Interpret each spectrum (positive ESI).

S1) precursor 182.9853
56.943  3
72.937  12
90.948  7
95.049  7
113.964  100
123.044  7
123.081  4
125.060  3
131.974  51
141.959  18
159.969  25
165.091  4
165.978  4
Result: Probably not a sample metabolite as such: iron adduct ion, FeC5H7N2O2+. A better scan would help confirm this. Eluted at 0.8 min.

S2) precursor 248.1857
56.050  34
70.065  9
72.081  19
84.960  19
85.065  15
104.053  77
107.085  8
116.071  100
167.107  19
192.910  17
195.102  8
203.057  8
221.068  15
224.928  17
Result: Ion formula C12H26NO4+; adduct and structure open. A better scan would help confirm this. Eluted at 0.9 min.
Assigned peaks: 167.107: C10H15O2+ (loss of C2H11NO2) | 107.085: C8H11+ (loss of C4H15NO4) | 85.065: C5H9O+ (loss of C7H17NO3)

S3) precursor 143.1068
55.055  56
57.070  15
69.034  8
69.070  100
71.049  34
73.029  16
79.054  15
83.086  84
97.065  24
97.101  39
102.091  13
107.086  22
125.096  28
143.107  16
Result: Likely formula C8H14O2 ([M+H]+, ion C8H15O2+). Eluted at 0.2 min.
Assigned peaks: 143.107: C8H15O2+ precursor | 125.096: C8H13O+ (loss of H2O) | 107.086: C8H11+ (loss of 2 H2O) | 97.101: C7H13+ (loss of CH2O2) | 97.065: C6H9O+ (loss of C2H6O) | 83.086: C6H11+ (loss of C2H4O2) | 79.054: C6H7+ (loss of C2H8O2) | 73.029: C3H5O2+ (loss of C5H10) | 71.049: C4H7O+ (loss of C4H8O) | 69.070: C5H9+ (loss of C3H6O2) | 69.034: C4H5O+ (loss of C4H10O) | 57.070: C4H9+ (loss of C4H6O2) | 55.055: C4H7+ (loss of C4H8O2)
Candidates for C8H14O2 [M+H]+, with the chance of each: CCCC1CCCC(=O)O1, p=0.10 | not listed, p=0.90

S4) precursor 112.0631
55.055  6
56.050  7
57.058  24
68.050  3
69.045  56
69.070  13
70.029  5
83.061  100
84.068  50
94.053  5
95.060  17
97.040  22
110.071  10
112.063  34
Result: Neutral losses: CO to 84.068. Small ions: 97.040 C4H5N2O+, 95.060 C5H7N2+, 83.061 C4H7N2+, 70.029 C3H4NO+, 69.045 C3H5N2+, 56.050 C3H6N+, 55.055 C4H7+. No formula scored well. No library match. Eluted at 0.4 min.

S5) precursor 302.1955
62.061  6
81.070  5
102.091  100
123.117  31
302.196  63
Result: Tentatively CC1(C)CC(OC(=O)CCC(=O)O)CC(C)(C)N1CCO (C15H27NO5, [M+H]+). Eluted at 1.0 min.
Assigned peaks: 302.196: C15H28NO5+ precursor | 123.117: C9H15+ (loss of C6H13NO5) | 102.091: C5H12NO+ | 81.070: C6H9+ | 62.061: C2H8NO+
Candidates for C15H27NO5 [M+H]+, with the chance of each: CC1(C)CC(OC(=O)CCC(=O)O)CC(C)(C)N1CCO, p=0.65 | CC1(C)CC(O)CC(C)(C)N1CCOC(=O)CCC(=O)O, p=0.05 | CCON1C(C)(C)CC(OC(=O)CCC(=O)O)CC1(C)C, p=0.04 | CC(O)N1C(C)(C)CC(OC(=O)CCC(=O)O)CC1(C)C, p=0.03 | not listed, p=0.23

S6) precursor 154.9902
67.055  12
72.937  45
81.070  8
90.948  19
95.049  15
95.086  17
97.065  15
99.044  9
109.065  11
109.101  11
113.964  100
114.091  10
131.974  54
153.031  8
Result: Probably not a sample metabolite as such: iron adduct ion, FeC4H7N2O+. Eluted at 1.0 min.

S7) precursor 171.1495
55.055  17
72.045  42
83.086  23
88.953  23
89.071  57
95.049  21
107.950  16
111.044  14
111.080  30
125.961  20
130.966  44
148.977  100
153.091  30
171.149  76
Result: Ion formula probably C9H19N2O+. Much of the strong signal is not assigned to this ion. Eluted at 0.6 min.

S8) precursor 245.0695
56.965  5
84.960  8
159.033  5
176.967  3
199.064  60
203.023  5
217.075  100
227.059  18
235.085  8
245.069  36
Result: Reads as metal adduct ion. Eluted at 0.9 min.

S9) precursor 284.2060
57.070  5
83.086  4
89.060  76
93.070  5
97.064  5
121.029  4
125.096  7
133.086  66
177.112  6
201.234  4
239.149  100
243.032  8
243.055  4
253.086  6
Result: Likely formula C12H26O6 ([M+NH4]+, ion C12H30NO6+). Class: Organooxygen compounds. Eluted at 0.9 min.
Assigned peaks: 239.149: C10H23O6+ (loss of C2H7N) | 133.086: C6H13O3+ (loss of C6H17NO3) | 125.096: C8H13O+ (loss of C4H17NO5) | 97.064: C6H9O+ (loss of C6H21NO5) | 93.070: C7H9+ (loss of C5H21NO6) | 89.060: C4H9O2+ (loss of C8H21NO4) | 83.086: C6H11+ | 57.070: C4H9+
Candidates for C12H26O6 [M+NH4]+, with the chance of each: 3,6,9,12,15-Pentaoxaheptadecan-1-ol, CCOCCOCCOCCOCCOCCO, p=0.30 | not listed, p=0.70

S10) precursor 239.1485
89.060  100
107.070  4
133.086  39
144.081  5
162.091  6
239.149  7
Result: [M+H]+ of C10H22O6, probably pentaethylene glycol, OCCOCCOCCOCCOCCO. Class: Organooxygen compounds. Eluted at 0.9 min.
Assigned peaks: 239.149: C10H23O6+ precursor | 133.086: C6H13O3+ (piece *CCOCCOCCO) | 89.060: C4H9O2+ (piece *CCOCCO)
Candidates for C10H22O6 [M+H]+, with the chance of each: pentaethylene glycol, OCCOCCOCCOCCOCCO, p=0.88 | not listed, p=0.12

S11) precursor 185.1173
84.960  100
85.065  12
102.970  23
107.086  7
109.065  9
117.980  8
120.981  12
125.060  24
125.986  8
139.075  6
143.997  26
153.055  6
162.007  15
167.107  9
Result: Likely formula C10H16O3 ([M+H]+, ion C10H17O3+). Much of the strong signal is not assigned to this ion. Eluted at 1.0 min.

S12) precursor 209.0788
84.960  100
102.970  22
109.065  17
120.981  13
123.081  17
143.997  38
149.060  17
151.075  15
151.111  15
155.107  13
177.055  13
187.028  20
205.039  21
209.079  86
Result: Ion formula C9H14NaO4+; adduct and structure open. This ion alone may not settle the call. Much of the strong signal is not assigned to this ion. Eluted at 1.0 min.

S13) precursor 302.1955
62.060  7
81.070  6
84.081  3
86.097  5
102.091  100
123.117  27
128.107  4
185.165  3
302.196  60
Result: Tentatively CC1(C)CC(OC(=O)CCC(=O)O)CC(C)(C)N1CCO (C15H27NO5, [M+H]+). Eluted at 0.8 min.
Assigned peaks: 302.196: C15H28NO5+ precursor | 123.117: C9H15+ (loss of C6H13NO5) | 102.091: C5H12NO+ | 86.097: C5H12N+ | 81.070: C6H9+ | 62.060: C2H8NO+
Candidates for C15H27NO5 [M+H]+, with the chance of each: CC1(C)CC(OC(=O)CCC(=O)O)CC(C)(C)N1CCO, p=0.65 | CC1(C)CC(O)CC(C)(C)N1CCOC(=O)CCC(=O)O, p=0.05 | CCON1C(C)(C)CC(OC(=O)CCC(=O)O)CC1(C)C, p=0.04 | CC(O)N1C(C)(C)CC(OC(=O)CCC(=O)O)CC1(C)C, p=0.03 | not listed, p=0.23

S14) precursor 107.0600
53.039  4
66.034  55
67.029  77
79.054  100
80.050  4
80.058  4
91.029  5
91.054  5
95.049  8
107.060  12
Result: Ion formula C6H7N2+; adduct and structure open. Eluted at 0.1 min.
Assigned peaks: 107.060: C6H7N2+ precursor | 91.029: C5H3N2+ (loss of CH4) | 67.029: C3H3N2+ (loss of C3H4) | 66.034: C4H4N+ (loss of C2H3N) | 53.039: C4H5+ (loss of C2H2N2)

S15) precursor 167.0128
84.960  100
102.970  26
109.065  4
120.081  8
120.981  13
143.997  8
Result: Probably not a sample metabolite as such: calcium adduct ion, CaC5H7N2O2+. A better scan would help confirm this. Eluted at 0.8 min.

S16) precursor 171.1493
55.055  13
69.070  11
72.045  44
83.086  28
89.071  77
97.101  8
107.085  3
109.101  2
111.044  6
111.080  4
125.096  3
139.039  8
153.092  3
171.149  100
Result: Likely formula C9H18N2O ([M+H]+, ion C9H19N2O+). Eluted at 0.4 min.
Assigned peaks: 171.149: C9H19N2O+ precursor | 111.080: C7H11O+ (loss of C2H8N2) | 97.101: C7H13+ (loss of C2H6N2O) | 89.071: C3H9N2O+ (loss of C6H10) | 83.086: C6H11+ (loss of C3H8N2O) | 72.045: C3H6NO+ (loss of C6H13N) | 69.070: C5H9+ (loss of C4H10N2O) | 55.055: C4H7+ (loss of C5H12N2O)
Candidates for C9H18N2O [M+H]+, with the chance of each: 3-Cyclohexyl-1,1-dimethylurea, CN(C)C(=O)NC1CCCCC1, p=0.32 | not listed, p=0.68

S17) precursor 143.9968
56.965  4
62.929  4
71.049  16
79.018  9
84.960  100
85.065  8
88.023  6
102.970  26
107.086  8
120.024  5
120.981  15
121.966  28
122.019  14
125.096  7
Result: Reads as inorganic or metal-containing ion. Eluted at 1.1 min.

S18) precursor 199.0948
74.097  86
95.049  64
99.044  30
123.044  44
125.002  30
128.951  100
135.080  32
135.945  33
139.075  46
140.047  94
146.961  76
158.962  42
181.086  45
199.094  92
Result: No formula scored well. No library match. Eluted at 0.8 min.

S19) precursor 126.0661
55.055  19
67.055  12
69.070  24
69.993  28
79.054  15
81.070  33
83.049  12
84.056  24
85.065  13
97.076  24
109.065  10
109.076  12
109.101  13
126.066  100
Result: Ion formula C5H8N3O+; adduct and structure open. A better scan would help confirm this. Eluted at 0.4 min.

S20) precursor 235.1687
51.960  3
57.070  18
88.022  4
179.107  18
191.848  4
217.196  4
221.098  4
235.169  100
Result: Tentatively 3,5-Ditert-butyl-4-hydroxybenzaldehyde, CC(C)(C)c1cc(C=O)cc(C(C)(C)C)c1O (C15H22O2, [M+H]+). Eluted at 0.5 min.
Assigned peaks: 235.169: C15H23O2+ precursor | 179.107: C11H15O2+ (loss of C4H8) | 57.070: C4H9+ (loss of C11H14O2)
Candidates for C15H22O2 [M+H]+, with the chance of each: 3,5-Ditert-butyl-4-hydroxybenzaldehyde, CC(C)(C)c1cc(C=O)cc(C(C)(C)C)c1O, p=0.56 | 3,5-Di-tert-butylsalicylaldehyde, CC(C)(C)c1cc(C=O)c(O)c(C(C)(C)C)c1, p=0.13 | not listed, p=0.31

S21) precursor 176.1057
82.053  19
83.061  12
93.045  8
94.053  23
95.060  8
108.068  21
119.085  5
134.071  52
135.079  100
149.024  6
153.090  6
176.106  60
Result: Ion formula probably C9H15NNaO+. This ion alone may not settle the call. Eluted at 0.1 min.

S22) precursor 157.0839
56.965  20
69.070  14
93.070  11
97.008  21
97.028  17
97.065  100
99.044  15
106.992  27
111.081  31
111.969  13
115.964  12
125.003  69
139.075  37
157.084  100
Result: No formula scored well. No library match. Eluted at 0.7 min.

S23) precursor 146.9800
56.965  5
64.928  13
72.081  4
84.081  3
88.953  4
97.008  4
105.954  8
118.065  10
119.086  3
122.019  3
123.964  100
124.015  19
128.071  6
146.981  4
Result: Reads as inorganic or metal-containing ion. A better scan would help confirm this. Eluted at 1.0 min.

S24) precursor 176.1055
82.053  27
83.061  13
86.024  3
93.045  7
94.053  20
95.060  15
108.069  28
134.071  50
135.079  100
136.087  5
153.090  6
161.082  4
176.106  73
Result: Small ions: 136.087 C7H10N3+, 134.071 C7H8N3+. No formula scored well. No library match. Eluted at 0.4 min.

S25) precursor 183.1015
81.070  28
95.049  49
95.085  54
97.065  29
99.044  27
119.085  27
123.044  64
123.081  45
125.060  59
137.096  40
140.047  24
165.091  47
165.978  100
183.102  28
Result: Likely formula C10H14O3 ([M+H]+, ion C10H15O3+). Eluted at 0.5 min.
Assigned peaks: 183.102: C10H15O3+ precursor | 165.091: C10H13O2+ (loss of H2O) | 140.047: C7H8O3+• | 137.096: C9H13O+ (loss of CH2O2) | 125.060: C7H9O2+ (loss of C3H6O) | 123.081: C8H11O+ (loss of C2H4O2) | 123.044: C7H7O2+ (loss of C3H8O) | 119.085: C9H11+ (loss of CH2O2 + H2O) | 99.044: C5H7O2+ (loss of C5H8O) | 97.065: C6H9O+ (loss of C4H6O2) | 95.085: C7H11+ (loss of C3H4O3) | 95.049: C6H7O+ (loss of C4H8O2) | 81.070: C6H9+ (loss of C4H6O3)

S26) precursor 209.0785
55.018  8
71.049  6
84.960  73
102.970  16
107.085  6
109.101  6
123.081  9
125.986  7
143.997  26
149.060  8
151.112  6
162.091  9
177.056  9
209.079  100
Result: Ion formula C9H14NaO4+; adduct and structure open. This ion alone may not settle the call. Much of the strong signal is not assigned to this ion. Eluted at 0.8 min.

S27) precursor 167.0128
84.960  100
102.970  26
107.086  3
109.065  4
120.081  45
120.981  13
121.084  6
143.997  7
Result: Probably not a sample metabolite as such: calcium adduct ion, CaC5H7N2O2+. A better scan would help confirm this. Eluted at 0.7 min.

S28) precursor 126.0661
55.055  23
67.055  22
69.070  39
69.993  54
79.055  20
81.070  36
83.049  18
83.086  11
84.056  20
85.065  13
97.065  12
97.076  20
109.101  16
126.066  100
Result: Ion formula C5H8N3O+; adduct and structure open. A better scan would help confirm this. Eluted at 0.1 min.

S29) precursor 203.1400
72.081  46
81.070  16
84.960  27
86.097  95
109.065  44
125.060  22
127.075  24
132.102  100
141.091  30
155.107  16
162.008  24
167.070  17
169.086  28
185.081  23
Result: Likely formula C9H18N2O3 ([M+H]+, ion C9H19N2O3+). Eluted at 0.8 min.
Assigned peaks: 141.091: C8H13O2+ (loss of CH6N2O) | 132.102: C6H14NO2+ (loss of C3H5NO) | 127.075: C7H11O2+ (loss of C2H8N2O) | 125.060: C7H9O2+ (loss of C2H10N2O) | 109.065: C7H9O+ (loss of C2H10N2O2) | 86.097: C5H12N+ (loss of C4H7NO3) | 81.070: C6H9+ (loss of C3H10N2O3) | 72.081: C4H10N+ (loss of C5H9NO3)

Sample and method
Species: Homo sapiens
Mass spectrometer: Q Exactive
Clinical group: healthy
Extract: ethanol-water (9:1)
Method: C18 positive ESI, Q Exactive
Material: vagina
Data set: Amerindians UrbanizationGradient
Keywords: feces, urine, skin, urban
MassIVE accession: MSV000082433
